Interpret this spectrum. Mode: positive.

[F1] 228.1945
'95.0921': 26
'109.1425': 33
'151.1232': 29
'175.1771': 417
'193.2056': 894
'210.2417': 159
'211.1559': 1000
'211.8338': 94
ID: Tentative composition C13H26NO2+. Some main peaks are unassigned, so the spectrum may be mixed. Elutes at 30.6 min.

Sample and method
Sample origin: Homo sapiens
Instrument: LTQ Orbitrap Velos
Sample metadata: treatment: icMERS-CoV infection; material: primary human airway epithelial cells; time: 48 h; method: lipidomics, positive mode, LC-MS/MS, LTQ Orbitrap Velos; extract: MPLEx chloroform/methanol, lipid phase
Study: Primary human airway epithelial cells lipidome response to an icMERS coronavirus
